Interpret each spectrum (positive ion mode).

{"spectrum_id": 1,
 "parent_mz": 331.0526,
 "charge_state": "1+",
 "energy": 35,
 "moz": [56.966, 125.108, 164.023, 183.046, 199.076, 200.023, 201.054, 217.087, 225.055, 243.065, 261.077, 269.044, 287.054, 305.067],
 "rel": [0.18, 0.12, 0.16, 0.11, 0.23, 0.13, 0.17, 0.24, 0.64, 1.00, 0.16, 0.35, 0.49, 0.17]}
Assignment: Best ion formula, uncertain: C10H16KN2O8+. This ion alone may not settle the call. Observed at 10.1 min.

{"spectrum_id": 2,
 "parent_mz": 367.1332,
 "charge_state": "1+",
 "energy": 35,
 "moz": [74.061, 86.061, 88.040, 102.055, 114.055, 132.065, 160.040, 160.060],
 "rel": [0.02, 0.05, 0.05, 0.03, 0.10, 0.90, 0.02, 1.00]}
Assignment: [M+H]+ of C13H22N2O10; best candidate, uncertain: O=C(O)CN(CCN(CC(=O)O)CC(=O)OCC(O)CO)CC(=O)O. Class: Carboxylic acids and derivatives. Observed at 10.4 min.
Chance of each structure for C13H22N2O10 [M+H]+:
- 0.55 O=C(O)CN(CCN(CC(=O)O)CC(=O)OCC(O)CO)CC(=O)O
- 0.05 O=C(O)CN(CCOCOCCN(CC(=O)O)CC(=O)O)CC(=O)O (in silico)
- 0.40 something else
Peak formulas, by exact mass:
- 86.061 C4H8NO+
- 88.040 C3H6NO2+
- 114.055 C5H8NO2+
- 132.065 C5H10NO3+
- 160.060 C6H10NO4+

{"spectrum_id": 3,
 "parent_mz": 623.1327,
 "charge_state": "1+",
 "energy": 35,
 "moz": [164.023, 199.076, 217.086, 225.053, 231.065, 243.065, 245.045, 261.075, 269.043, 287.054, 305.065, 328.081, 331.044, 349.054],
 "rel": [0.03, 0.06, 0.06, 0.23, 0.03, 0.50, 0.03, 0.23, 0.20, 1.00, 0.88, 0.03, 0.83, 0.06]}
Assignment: Formula candidates: C38H23O9+ (score 0.31, explains 93%). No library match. Observed at 9.8 min.

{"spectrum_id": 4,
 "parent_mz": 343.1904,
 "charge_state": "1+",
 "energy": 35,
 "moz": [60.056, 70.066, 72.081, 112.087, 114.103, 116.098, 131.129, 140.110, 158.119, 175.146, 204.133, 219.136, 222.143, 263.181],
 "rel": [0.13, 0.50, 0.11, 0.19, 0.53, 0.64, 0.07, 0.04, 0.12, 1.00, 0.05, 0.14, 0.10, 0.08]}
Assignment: By mass alone: 131.129 C5H15N4+, 72.081 C4H10N+, 70.066 C4H8N+. Commonly read as 70.066 (proline immonium), though other structures fit. No confident formula. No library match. Observed at 9.5 min.

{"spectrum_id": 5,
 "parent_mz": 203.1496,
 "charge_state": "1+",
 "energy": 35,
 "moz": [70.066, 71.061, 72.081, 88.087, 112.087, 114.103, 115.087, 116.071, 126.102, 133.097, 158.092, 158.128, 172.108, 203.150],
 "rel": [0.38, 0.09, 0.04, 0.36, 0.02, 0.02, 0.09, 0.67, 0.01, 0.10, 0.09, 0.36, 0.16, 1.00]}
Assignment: [M+H]+ of C8H18N4O2; best candidate, uncertain: Symmetric dimethylarginine, CN=C(NC)NCCCC(N)C(=O)O. Class: Carboxylic acids and derivatives. Observed at 9.9 min.
Chance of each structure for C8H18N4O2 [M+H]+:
- 0.53 Symmetric dimethylarginine, CN=C(NC)NCCCC(N)C(=O)O
- 0.12 N,N-dimethylarginine, [H]N=C(NCCCC(N)C(=O)O)N(C)C
- 0.35 something else
Peak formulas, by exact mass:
- 70.066 C4H8N+ loss of C4H11N3O2
- 71.061 C3H7N2+ loss of C5H12N2O2
- 72.081 C4H10N+ loss of C4H9N3O2
- 88.087 C3H10N3+ loss of C5H9NO2
- 115.087 C5H11N2O+ loss of C3H8N2O
- 116.071 C5H10NO2+ loss of C3H9N3
- 133.097 C5H13N2O2+ loss of C3H6N2
- 158.092 C6H12N3O2+ loss of C2H7N
- 158.128 C7H16N3O+ loss of CH3NO
- 172.108 C7H14N3O2+ loss of CH5N
- 203.150 C8H19N4O2+ (precursor)

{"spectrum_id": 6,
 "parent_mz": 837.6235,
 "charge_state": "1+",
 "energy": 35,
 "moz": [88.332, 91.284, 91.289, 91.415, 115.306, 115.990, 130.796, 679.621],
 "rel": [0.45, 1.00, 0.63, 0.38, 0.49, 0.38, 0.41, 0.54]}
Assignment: Best ion formula, uncertain: C52H85O8+. This ion alone may not settle the call. Some main peaks are unassigned, so the spectrum may be mixed. Observed at 10.0 min.

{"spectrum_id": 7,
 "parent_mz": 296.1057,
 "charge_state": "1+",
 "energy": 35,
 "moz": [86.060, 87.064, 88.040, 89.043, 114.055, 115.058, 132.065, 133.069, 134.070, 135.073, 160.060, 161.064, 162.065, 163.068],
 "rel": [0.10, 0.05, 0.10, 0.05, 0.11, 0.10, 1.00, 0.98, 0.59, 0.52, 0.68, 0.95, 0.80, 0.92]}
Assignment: By mass alone: 132.065 C5H10NO3+, 114.055 C5H8NO2+, 88.040 C3H6NO2+, 86.060 C4H8NO+. No confident formula. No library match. Observed at 9.7 min.

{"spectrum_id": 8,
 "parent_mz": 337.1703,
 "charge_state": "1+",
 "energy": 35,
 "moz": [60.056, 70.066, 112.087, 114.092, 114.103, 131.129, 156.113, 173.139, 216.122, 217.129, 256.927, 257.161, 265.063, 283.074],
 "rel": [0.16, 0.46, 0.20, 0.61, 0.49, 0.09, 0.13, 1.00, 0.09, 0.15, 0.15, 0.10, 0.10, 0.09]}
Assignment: By mass alone: 131.129 C5H15N4+, 114.092 C6H12NO+, 70.066 C4H8N+. Commonly read as 70.066 (proline immonium), though other structures fit. No confident formula. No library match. Observed at 9.3 min.

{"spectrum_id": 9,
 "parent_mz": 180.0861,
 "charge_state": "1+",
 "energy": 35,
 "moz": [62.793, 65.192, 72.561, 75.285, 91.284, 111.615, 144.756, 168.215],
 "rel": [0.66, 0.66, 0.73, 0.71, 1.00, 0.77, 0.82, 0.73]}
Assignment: Best ion formula, uncertain: C6H14NO5+. A better scan would help confirm this. Some main peaks are unassigned, so the spectrum may be mixed. Observed at 10.3 min.

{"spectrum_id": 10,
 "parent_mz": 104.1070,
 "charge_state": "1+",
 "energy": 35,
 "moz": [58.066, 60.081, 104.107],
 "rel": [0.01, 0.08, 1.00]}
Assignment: Best ion formula, uncertain: C5H14NO+. Observed at 9.8 min.
Peak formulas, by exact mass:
- 58.066 C3H8N+ loss of C2H6O
- 60.081 C3H10N+ loss of C2H4O
- 104.107 C5H14NO+ (precursor)

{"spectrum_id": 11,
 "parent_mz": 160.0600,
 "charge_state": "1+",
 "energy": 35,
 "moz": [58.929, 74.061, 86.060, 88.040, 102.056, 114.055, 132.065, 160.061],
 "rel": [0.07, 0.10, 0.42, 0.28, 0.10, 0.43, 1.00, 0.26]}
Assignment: The ion is C6H10NO4+. Class: Carboxylic acids and derivatives. A better scan would help confirm this. Observed at 10.5 min.
Peak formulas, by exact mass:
- 74.061 C3H8NO+ loss of C3H2O3
- 86.060 C4H8NO+ loss of C2H2O3
- 88.040 C3H6NO2+ loss of C3H4O2
- 102.056 C4H8NO2+ loss of C2H2O2
- 114.055 C5H8NO2+ loss of CH2O2
- 132.065 C5H10NO3+ loss of CO
- 160.061 C6H10NO4+ (precursor)

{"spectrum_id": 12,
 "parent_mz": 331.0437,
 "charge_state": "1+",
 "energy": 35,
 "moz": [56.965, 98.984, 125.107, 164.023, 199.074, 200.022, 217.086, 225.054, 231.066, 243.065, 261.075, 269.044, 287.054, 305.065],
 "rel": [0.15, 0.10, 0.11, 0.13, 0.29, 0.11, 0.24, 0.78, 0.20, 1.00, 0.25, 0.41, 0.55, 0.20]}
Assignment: Losses from the precursor: CO2 to 287.054. By mass alone: 125.107 C7H13N2+. No confident formula. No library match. The spectrum may be mixed. Observed at 10.1 min.

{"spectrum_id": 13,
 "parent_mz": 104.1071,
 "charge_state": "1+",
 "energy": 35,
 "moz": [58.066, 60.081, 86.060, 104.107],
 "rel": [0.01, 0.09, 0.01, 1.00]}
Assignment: [M]+ of C5H14NO, probably Choline, C[N+](C)(C)CCO. Class: Organonitrogen compounds. Observed at 9.4 min.
Chance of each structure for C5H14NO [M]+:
- 0.89 Choline, C[N+](C)(C)CCO
- 0.11 something else
Peak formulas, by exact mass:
- 58.066 C3H8N+ dimethyliminium
- 60.081 C3H10N+ protonated trimethylamine
- 104.107 C5H14NO+ (precursor)

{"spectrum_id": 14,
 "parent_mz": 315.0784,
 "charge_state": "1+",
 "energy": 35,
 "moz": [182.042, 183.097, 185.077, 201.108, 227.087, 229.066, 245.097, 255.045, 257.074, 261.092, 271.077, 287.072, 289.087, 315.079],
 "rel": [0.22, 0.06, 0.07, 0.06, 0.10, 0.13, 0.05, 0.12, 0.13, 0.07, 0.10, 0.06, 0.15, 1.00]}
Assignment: [M+Na]+ of C10H16N2O8, probably EDTA, O=C(O)CN(CCN(CC(=O)O)CC(=O)O)CC(=O)O. Observed at 9.2 min.
Chance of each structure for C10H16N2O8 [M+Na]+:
- 0.86 EDTA, O=C(O)CN(CCN(CC(=O)O)CC(=O)O)CC(=O)O
- 0.14 something else
Peak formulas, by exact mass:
- 182.042 C6H9NNaO4+ loss of C4H7NO4
- 227.087 C6H15N2O7+ loss of C4HNaO
- 257.074 C8H14N2NaO6+ loss of C2H2O2
- 315.079 C10H16N2NaO8+ (precursor)

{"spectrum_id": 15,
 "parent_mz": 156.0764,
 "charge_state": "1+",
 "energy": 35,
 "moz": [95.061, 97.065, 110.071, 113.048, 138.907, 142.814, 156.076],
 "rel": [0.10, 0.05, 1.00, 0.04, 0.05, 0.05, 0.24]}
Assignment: [M+H]+ of C6H9N3O2; a weak lead is histidine, NC(Cc1c[nH]cn1)C(=O)O or something close to it. Observed at 10.1 min.
Chance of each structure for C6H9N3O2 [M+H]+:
- 0.49 histidine, NC(Cc1c[nH]cn1)C(=O)O
- 0.06 3-Imidazolyl-alanine, NC(Cc1ncc[nH]1)C(=O)O
- 0.06 Cc1ncc(N)n1CC(=O)O (in silico)
- 0.39 something else
Peak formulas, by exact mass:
- 95.061 C5H7N2+ loss of CH3NO2
- 110.071 C5H8N3+ loss of CH2O2
- 156.076 C6H10N3O2+ (precursor)

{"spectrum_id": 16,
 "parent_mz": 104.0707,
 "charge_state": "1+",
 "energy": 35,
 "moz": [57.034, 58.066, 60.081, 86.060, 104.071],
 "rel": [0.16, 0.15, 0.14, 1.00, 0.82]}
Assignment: [M+H]+ of C4H9NO2; best candidate, uncertain: 3-aminoisobutanoic acid, CC(CN)C(=O)O. Observed at 10.2 min.
Chance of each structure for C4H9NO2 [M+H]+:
- 0.62 3-aminoisobutanoic acid, CC(CN)C(=O)O
- 0.38 something else
Peak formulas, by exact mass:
- 57.034 C3H5O+ loss of CH5NO
- 58.066 C3H8N+ loss of CH2O2
- 60.081 C3H10N+ loss of CO2
- 86.060 C4H8NO+ loss of H2O
- 104.071 C4H10NO2+ (precursor)

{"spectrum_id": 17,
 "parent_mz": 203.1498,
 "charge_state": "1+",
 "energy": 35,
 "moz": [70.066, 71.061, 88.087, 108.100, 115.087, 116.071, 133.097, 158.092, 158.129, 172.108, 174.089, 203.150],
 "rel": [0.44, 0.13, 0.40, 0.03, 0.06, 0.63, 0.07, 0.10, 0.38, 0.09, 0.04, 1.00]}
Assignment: [M+H]+ of C8H18N4O2; best candidate, uncertain: Symmetric dimethylarginine, CN=C(NC)NCCCC(N)C(=O)O. Class: Carboxylic acids and derivatives. Observed at 10.3 min.
Chance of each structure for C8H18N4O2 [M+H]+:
- 0.53 Symmetric dimethylarginine, CN=C(NC)NCCCC(N)C(=O)O
- 0.12 N,N-dimethylarginine, [H]N=C(NCCCC(N)C(=O)O)N(C)C
- 0.35 something else
Peak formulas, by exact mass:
- 70.066 C4H8N+ loss of C4H11N3O2
- 71.061 C3H7N2+ loss of C5H12N2O2
- 88.087 C3H10N3+ loss of C5H9NO2
- 115.087 C5H11N2O+ loss of C3H8N2O
- 116.071 C5H10NO2+ loss of C3H9N3
- 133.097 C5H13N2O2+ loss of C3H6N2
- 158.092 C6H12N3O2+ loss of C2H7N
- 158.129 C7H16N3O+ loss of CH3NO
- 172.108 C7H14N3O2+ loss of CH5N
- 203.150 C8H19N4O2+ (precursor)

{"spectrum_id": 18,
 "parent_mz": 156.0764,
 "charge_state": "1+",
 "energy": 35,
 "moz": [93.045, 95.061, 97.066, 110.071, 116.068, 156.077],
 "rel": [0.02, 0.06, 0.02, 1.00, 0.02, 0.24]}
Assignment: [M+H]+ of C6H9N3O2, probably histidine, NC(Cc1c[nH]cn1)C(=O)O. Class: Carboxylic acids and derivatives. Observed at 9.5 min.
Chance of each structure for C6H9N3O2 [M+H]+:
- 0.90 histidine, NC(Cc1c[nH]cn1)C(=O)O
- 0.10 something else
Peak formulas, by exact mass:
- 95.061 C5H7N2+ loss of CH3NO2
- 110.071 C5H8N3+ histidine immonium
- 156.077 C6H10N3O2+ (precursor)

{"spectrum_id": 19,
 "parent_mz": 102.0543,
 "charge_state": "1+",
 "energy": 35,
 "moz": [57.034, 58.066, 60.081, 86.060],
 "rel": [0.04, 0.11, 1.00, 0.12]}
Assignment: Best ion formula, uncertain: C4H8NO2+. Some main peaks are unassigned, so the spectrum may be mixed. Observed at 9.9 min.

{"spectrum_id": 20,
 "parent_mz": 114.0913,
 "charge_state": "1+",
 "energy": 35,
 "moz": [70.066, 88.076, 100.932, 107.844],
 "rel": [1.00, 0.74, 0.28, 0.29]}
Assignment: Ion C6H12NO+, likely [M+H]+ of C6H11NO; structure open. Observed at 10.2 min.
Chance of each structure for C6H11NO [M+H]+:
- 0.14 2,4,5-trimethyl-2,5-dihydro-1,3-oxazole, CC1=NC(C)OC1C
- 0.86 something else
Peak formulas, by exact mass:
- 70.066 C4H8N+ loss of C2H4O
- 88.076 C4H10NO+ loss of C2H2

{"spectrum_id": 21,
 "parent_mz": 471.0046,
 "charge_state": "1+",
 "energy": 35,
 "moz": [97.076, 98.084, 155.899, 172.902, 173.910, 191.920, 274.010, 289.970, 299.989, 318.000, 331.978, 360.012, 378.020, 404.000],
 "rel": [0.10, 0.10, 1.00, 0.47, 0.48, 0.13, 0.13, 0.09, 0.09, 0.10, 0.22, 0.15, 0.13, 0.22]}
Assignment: By mass alone: 97.076 C5H9N2+. No confident formula. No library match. Observed at 9.7 min.

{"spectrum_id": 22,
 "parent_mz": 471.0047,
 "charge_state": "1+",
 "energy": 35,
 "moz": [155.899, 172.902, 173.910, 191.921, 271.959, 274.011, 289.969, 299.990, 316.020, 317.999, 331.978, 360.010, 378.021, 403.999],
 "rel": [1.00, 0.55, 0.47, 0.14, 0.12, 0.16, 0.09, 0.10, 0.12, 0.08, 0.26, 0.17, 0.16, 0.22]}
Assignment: No confident formula. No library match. Observed at 10.1 min.

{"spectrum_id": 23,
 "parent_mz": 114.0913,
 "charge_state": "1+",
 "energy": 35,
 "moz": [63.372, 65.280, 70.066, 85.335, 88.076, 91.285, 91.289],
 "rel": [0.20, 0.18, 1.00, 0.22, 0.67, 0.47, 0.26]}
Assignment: Ion C6H12NO+, likely [M+H]+ of C6H11NO; structure open. Observed at 9.2 min.
Chance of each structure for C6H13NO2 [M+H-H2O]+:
- 0.16 4-(2-Hydroxyethyl)morpholine, OCCN1CCOCC1
- 0.84 something else
Peak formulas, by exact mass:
- 70.066 C4H8N+ loss of C2H4O
- 88.076 C4H10NO+ loss of C2H2

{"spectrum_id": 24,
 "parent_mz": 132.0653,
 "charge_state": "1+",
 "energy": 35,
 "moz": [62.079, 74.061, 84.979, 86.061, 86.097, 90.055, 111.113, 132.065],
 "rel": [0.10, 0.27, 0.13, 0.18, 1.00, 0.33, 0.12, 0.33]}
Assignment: The ion is C5H10NO3+. May be an in-source fragment. The spectrum may be mixed. Observed at 9.5 min.

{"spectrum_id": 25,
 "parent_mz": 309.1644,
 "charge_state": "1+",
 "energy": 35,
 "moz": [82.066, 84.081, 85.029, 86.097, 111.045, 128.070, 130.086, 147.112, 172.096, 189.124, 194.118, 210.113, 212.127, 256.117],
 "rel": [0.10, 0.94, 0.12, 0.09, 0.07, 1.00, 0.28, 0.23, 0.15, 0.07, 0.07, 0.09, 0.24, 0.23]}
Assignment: Losses from the precursor: C6H10O5 to 147.112. By mass alone: 147.112 C6H15N2O2+, 111.045 C6H7O2+, 86.097 C5H12N+, 85.029 C4H5O2+, 84.081 C5H10N+, 82.066 C5H8N+. Commonly read as 84.081 (lysine or pipecolate immonium), though other structures fit. No confident formula. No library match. Observed at 9.4 min.

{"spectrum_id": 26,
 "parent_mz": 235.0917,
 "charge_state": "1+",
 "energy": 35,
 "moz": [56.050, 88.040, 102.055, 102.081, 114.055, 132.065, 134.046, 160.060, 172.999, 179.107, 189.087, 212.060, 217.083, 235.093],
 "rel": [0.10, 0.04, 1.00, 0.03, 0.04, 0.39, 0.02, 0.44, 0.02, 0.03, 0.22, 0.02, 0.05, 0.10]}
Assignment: [M+H]+ of C8H14N2O6, probably Ethylenediaminetriacetic acid, O=C(O)CNCCN(CC(=O)O)CC(=O)O. Observed at 9.6 min.
Chance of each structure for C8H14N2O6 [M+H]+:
- 0.71 Ethylenediaminetriacetic acid, O=C(O)CNCCN(CC(=O)O)CC(=O)O
- 0.29 something else
Peak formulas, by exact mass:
- 56.050 C3H6N+ loss of C5H9NO6
- 102.055 C4H8NO2+ (piece *CCNCC(=O)O)
- 114.055 C5H8NO2+ loss of C3H7NO4
- 132.065 C5H10NO3+ loss of C3H5NO3
- 160.060 C6H10NO4+ (piece *CCN(CC(=O)O)CC(=O)O)
- 189.087 C7H13N2O4+ loss of CH2O2
- 217.083 C8H13N2O5+ loss of H2O
- 235.093 C8H15N2O6+ (precursor)

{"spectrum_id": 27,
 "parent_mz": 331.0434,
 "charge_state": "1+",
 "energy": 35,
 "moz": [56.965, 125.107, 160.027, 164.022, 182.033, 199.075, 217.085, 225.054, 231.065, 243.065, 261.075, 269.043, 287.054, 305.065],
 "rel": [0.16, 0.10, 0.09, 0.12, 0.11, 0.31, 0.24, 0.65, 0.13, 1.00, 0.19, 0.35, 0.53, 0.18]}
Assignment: Losses from the precursor: CO2 to 287.054. By mass alone: 125.107 C7H13N2+. No confident formula. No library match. Observed at 9.6 min.

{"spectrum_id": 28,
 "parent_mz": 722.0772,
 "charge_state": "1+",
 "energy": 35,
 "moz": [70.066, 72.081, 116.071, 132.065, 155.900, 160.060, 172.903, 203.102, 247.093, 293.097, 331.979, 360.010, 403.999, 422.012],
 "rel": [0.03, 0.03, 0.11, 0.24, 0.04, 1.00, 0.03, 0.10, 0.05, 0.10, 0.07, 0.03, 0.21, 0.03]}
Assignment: By mass alone: 132.065 C5H10NO3+, 116.071 C5H10NO2+. No confident formula. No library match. Observed at 9.7 min.

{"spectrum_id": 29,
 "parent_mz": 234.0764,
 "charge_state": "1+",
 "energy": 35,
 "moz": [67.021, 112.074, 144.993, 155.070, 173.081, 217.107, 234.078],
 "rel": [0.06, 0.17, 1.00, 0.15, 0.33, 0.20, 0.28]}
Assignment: [M+Na]+ of C7H17NO4S; best candidate, uncertain: C[N+](C)(CCO)CCCS(=O)(=O)[O-]. Class: Organic sulfonic acids and derivatives. Observed at 10.5 min.
Chance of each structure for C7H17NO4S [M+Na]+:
- 0.59 C[N+](C)(CCO)CCCS(=O)(=O)[O-]
- 0.41 something else
Peak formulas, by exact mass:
- 112.074 C4H11NNaO+ loss of C3H6O3S
- 144.993 C3H6NaO3S+ loss of C4H11NO
- 234.078 C7H17NNaO4S+ (precursor)

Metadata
Source: Mus musculus
MS platform: Thermo Q Exactive Orbitrap
Treatment: 13C-glucose infusion of dam for 3 hours
Time: embryonic day 12
Material: maternal serum
Health: diabetic pregnancy (hyperglycemic)
Genotype: Akita diabetic dam
Run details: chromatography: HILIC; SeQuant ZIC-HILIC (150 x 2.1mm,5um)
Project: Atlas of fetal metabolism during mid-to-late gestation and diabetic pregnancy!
